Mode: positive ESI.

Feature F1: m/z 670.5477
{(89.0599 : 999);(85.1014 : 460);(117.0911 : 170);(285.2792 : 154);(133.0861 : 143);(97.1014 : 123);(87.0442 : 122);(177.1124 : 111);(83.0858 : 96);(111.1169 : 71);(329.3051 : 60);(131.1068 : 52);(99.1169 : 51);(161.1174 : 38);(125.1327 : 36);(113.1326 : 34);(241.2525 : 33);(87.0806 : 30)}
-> Tentatively CCCCCCCCCCCCCCOCC(C)OCC(C)OCC(C)OCCOCCOCCOCCOCCOCCO or a related isomer (C35H72O10, [M+NH4]+). Class: Organooxygen compounds. Estimated probability 0.51. Eluted at 7.9 min.
Assigned peaks: 329.3051 C20H41O3+ | 285.2792 C18H37O2+ | 131.1068 C7H15O2+ | 117.0911 C6H13O2+ | 111.1169 C8H15+ | 99.1169 C7H15+ | 97.1014 C7H13+ | 87.0442 C4H7O2+ | 85.1014 C6H13+ | 83.0858 C6H11+

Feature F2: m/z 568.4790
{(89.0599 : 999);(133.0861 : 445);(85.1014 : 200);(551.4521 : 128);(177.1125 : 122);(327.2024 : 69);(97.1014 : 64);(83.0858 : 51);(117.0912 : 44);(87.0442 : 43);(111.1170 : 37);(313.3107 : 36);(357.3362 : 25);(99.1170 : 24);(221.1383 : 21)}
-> Tentatively CCCCCCCCCCCCCCCCOCCOCCOCCOCCOCCOCCOCCO or a related isomer (C30H62O8, [M+NH4]+). Class: Organooxygen compounds. Estimated probability 0.70. Eluted at 7.9 min.
Possible structures for C30H62O8 [M+NH4]+ (probability): CCCCCCCCCCCCCCCCOCCOCCOCCOCCOCCOCCOCCO, p=70% | not listed, p=30%
Assigned peaks: 551.4521 C30H63O8+ loss of NH3 | 327.2024 C14H31O8+ | 117.0912 C6H13O2+ | 97.1014 C7H13+ | 87.0442 C4H7O2+ | 85.1014 C6H13+ | 83.0858 C6H11+

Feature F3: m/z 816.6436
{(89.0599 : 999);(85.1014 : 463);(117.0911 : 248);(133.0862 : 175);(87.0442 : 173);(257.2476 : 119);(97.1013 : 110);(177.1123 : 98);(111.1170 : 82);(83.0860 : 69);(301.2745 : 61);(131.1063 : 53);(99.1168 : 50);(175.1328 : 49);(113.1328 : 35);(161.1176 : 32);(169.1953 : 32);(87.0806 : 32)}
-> Tentatively CCCCCCCCCCCCCOCCOCCOCCOCCOCCOCCOCCOCCOCCOCCOCCOCCOCCCCC or a related isomer (C42H86O13, [M+NH4]+). Class: Organooxygen compounds. Estimated probability 0.52. Eluted at 7.9 min.
Assigned peaks: 301.2745 C18H37O3+ | 257.2476 C16H33O2+ | 177.1123 C8H17O4+ | 175.1328 C9H19O3+ | 133.0862 C6H13O3+ | 131.1063 C7H15O2+ | 117.0911 C6H13O2+ | 111.1170 C8H15+ | 99.1168 C7H15+ | 97.1013 C7H13+ | 89.0599 C4H9O2+ | 87.0442 C4H7O2+ | 85.1014 C6H13+ | 83.0860 C6H11+

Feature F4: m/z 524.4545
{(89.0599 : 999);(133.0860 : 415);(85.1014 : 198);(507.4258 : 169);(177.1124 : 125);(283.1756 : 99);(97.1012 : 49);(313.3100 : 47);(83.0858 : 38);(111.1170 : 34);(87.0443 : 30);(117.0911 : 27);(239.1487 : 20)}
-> Tentatively CCCCCCCCCCCCCCCCOCCOCCOCCOCCOCCOCCO or a related isomer (C28H58O7, [M+NH4]+). Class: Organooxygen compounds. Estimated probability 0.57. Eluted at 7.9 min.
Possible structures for C28H58O7 [M+NH4]+ (probability): CCCCCCCCCCCCCCCCOCCOCCOCCOCCOCCOCCO, p=57% | not listed, p=43%
Assigned peaks: 507.4258 C28H59O7+ loss of NH3 | 283.1756 C12H27O7+ | 97.1012 C7H13+ | 85.1014 C6H13+

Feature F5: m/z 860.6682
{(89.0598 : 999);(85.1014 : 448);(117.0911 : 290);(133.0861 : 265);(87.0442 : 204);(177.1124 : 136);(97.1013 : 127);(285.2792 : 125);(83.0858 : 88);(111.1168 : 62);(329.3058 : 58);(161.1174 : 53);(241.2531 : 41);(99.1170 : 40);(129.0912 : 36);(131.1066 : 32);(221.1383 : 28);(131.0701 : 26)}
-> Tentatively CCCCCCCCCCCCCCCCCCOCCOCCOCCOCCOCCOCCOCCOCCOCCOCCOCCOCCOCCO or a related isomer (C44H90O14, [M+NH4]+). Class: Organooxygen compounds. Estimated probability 0.52. Eluted at 7.9 min.
Assigned peaks: 329.3058 C20H41O3+ | 285.2792 C18H37O2+ | 241.2531 C16H33O+ | 177.1124 C8H17O4+ | 161.1174 C8H17O3+ | 133.0861 C6H13O3+ | 117.0911 C6H13O2+ | 111.1168 C8H15+ | 97.1013 C7H13+ | 89.0598 C4H9O2+ | 87.0442 C4H7O2+ | 85.1014 C6H13+ | 83.0858 C6H11+

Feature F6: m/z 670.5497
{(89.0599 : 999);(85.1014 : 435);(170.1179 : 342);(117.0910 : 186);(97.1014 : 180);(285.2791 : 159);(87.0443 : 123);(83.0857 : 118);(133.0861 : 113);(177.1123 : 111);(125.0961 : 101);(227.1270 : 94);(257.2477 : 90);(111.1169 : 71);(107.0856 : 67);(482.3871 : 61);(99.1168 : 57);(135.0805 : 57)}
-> The ion is C35H76NO10+. Class: Organooxygen compounds. This scan alone may not settle the call. Estimated probability 0.93. Eluted at 7.9 min.
Assigned peaks: 285.2791 C18H37O2+ | 257.2477 C16H33O2+ | 170.1179 C9H16NO2+ | 135.0805 C9H11O+ | 125.0961 C8H13O+ | 117.0910 C6H13O2+ | 111.1169 C8H15+ | 107.0856 C8H11+ | 99.1168 C7H15+ | 97.1014 C7H13+ | 87.0443 C4H7O2+ | 85.1014 C6H13+ | 83.0857 C6H11+

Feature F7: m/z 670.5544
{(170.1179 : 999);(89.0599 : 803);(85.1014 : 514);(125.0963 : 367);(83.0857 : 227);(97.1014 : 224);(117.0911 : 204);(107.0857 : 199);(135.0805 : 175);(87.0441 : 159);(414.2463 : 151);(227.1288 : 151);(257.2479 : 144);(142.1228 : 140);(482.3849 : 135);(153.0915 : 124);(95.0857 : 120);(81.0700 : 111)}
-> Ranked ion formulas (unconfirmed): C39H77NO5P+ (score 0.45, explains 92%). Small ions: 170.1179 C9H16NO2+, 153.0915 C9H13O2+, 142.1228 C8H16NO+, 135.0805 C9H11O+, 125.0963 C8H13O+, 117.0911 C6H13O2+, 107.0857 C8H11+, 97.1014 C7H13+, 95.0857 C7H11+, 89.0599 C4H9O2+, 87.0441 C4H7O2+, 85.1014 C6H13+, 83.0857 C6H11+, 81.0700 C6H9+. Eluted at 7.9 min.

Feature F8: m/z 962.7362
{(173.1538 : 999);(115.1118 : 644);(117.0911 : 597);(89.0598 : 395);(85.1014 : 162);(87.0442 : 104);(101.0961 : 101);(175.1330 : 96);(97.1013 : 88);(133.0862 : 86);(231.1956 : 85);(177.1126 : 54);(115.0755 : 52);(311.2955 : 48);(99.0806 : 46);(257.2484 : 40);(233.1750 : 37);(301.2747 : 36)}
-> Tentative composition C49H104NO16+. Estimated probability 0.56. Eluted at 7.9 min.
Assigned peaks: 311.2955 C20H39O2+ | 257.2484 C16H33O2+ | 231.1956 C13H27O3+ | 177.1126 C8H17O4+ | 175.1330 C9H19O3+ | 173.1538 C10H21O2+ | 133.0862 C6H13O3+ | 117.0911 C6H13O2+ | 115.1118 C7H15O+ | 115.0755 C6H11O2+ | 101.0961 C6H13O+ | 99.0806 C6H11O+ | 97.1013 C7H13+ | 89.0598 C4H9O2+ | 87.0442 C4H7O2+ | 85.1014 C6H13+

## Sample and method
Organism listed for the study: Homo sapiens
Mass spectrometer: Q Exactive
Preparation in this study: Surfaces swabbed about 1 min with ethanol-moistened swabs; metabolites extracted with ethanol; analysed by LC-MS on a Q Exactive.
Extract: ethanol
Material: surface swab
Setting: house
Title: Homechem LCMS data
Repository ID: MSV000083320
